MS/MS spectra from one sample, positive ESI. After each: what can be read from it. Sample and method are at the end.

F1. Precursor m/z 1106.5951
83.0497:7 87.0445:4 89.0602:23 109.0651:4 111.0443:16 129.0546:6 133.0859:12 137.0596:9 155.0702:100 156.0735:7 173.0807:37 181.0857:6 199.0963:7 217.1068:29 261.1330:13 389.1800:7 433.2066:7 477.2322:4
Likely formula C50H88O25 ([M+NH4]+, ion C50H92NO25+). Estimated probability 0.77. tR 5.0 min.
Peak assignments: 83.0497: C5H7O+ | 87.0445: C4H7O2+ | 89.0602: C4H9O2+ | 109.0651: C7H9O+ | 111.0443: C6H7O2+ | 129.0546: C6H9O3+ | 137.0596: C8H9O2+ | 173.0807: C8H13O4+ | 181.0857: C10H13O3+ | 199.0963: C10H15O4+ | 217.1068: C10H17O5+ | 261.1330: C12H21O6+ | 389.1800: C18H29O9+ | 433.2066: C20H33O10+ | 477.2322: C22H37O11+

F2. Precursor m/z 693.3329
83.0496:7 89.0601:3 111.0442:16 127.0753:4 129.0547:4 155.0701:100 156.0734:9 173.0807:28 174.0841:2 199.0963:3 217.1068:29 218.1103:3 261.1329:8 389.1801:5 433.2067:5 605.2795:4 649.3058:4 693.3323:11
Likely formula C32H52O16 ([M+H]+, ion C32H53O16+). Estimated probability 0.77. tR 5.0 min.
Peak assignments: 83.0496: C5H7O+ | 111.0442: C6H7O2+ | 127.0753: C7H11O2+ | 173.0807: C8H13O4+ | 217.1068: C10H17O5+ | 261.1329: C12H21O6+ | 389.1801: C18H29O9+ | 433.2067: C20H33O10+ | 693.3323: C32H53O16+ precursor

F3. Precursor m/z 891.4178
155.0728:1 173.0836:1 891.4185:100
Tentative composition C40H68NaO20+. This ion alone may not settle the call. tR 5.0 min.

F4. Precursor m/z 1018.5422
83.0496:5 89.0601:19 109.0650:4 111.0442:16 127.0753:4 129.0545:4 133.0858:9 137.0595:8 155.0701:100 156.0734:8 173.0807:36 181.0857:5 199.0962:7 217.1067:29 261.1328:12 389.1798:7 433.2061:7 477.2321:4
Tentative composition C46H84NO23+. Estimated probability 0.58. tR 5.0 min.
Peak assignments: 83.0496: C5H7O+ | 89.0601: C4H9O2+ | 109.0650: C7H9O+ | 111.0442: C6H7O2+ | 129.0545: C6H9O3+ | 137.0595: C8H9O2+ | 173.0807: C8H13O4+ | 181.0857: C10H13O3+ | 199.0962: C10H15O4+ | 217.1067: C10H17O5+ | 261.1328: C12H21O6+ | 389.1798: C18H29O9+ | 433.2061: C20H33O10+

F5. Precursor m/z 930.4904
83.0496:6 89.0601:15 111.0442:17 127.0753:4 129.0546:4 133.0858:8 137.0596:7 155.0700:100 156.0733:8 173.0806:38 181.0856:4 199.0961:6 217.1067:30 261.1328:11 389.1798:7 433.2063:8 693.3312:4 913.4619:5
Tentative composition C42H76NO21+. Estimated probability 0.58. tR 5.0 min.
Peak assignments: 83.0496: C5H7O+ | 89.0601: C4H9O2+ | 111.0442: C6H7O2+ | 127.0753: C7H11O2+ | 129.0546: C6H9O3+ | 137.0596: C8H9O2+ | 173.0806: C8H13O4+ | 199.0961: C10H15O4+ | 217.1067: C10H17O5+ | 261.1328: C12H21O6+ | 389.1798: C18H29O9+ | 433.2063: C20H33O10+ | 693.3312: C32H53O16+ | 913.4619: C42H73O21+ (NH3 lost)

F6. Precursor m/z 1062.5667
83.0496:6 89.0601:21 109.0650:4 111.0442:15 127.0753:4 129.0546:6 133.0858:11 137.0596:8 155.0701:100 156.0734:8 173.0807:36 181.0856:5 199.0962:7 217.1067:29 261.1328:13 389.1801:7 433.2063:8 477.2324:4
Low-mass fragments fit 111.0442 C6H7O2+, 89.0601 C4H9O2+, 83.0496 C5H7O+. Commonly read as 89.0601 (polyethylene glycol unit), though other structures fit. tR 5.0 min.

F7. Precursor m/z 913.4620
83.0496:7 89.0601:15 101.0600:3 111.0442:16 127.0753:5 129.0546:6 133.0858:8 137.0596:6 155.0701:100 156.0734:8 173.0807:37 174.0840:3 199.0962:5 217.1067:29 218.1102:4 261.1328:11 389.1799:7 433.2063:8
Low-mass fragments fit 111.0442 C6H7O2+, 89.0601 C4H9O2+, 83.0496 C5H7O+. Commonly read as 89.0601 (polyethylene glycol unit), though other structures fit. tR 5.0 min.

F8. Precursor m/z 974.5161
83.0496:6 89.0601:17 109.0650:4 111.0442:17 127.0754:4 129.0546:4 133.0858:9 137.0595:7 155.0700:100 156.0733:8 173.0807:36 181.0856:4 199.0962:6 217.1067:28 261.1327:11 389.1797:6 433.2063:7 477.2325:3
Tentative composition C44H80NO22+. Estimated probability 0.85. tR 5.0 min.
Peak assignments: 83.0496: C5H7O+ | 89.0601: C4H9O2+ | 111.0442: C6H7O2+ | 127.0754: C7H11O2+ | 129.0546: C6H9O3+ | 137.0595: C8H9O2+ | 173.0807: C8H13O4+ | 181.0856: C10H13O3+ | 199.0962: C10H15O4+ | 217.1067: C10H17O5+ | 261.1327: C12H21O6+ | 389.1797: C18H29O9+ | 433.2063: C20H33O10+

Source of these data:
Organism: Homo sapiens
MS platform: Q Exactive
Study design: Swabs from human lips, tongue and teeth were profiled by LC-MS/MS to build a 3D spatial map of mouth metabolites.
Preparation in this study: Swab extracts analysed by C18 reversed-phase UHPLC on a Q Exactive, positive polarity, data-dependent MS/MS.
Method: C18 RP-UHPLC, Q Exactive, positive mode
Material: mouth swab
Title: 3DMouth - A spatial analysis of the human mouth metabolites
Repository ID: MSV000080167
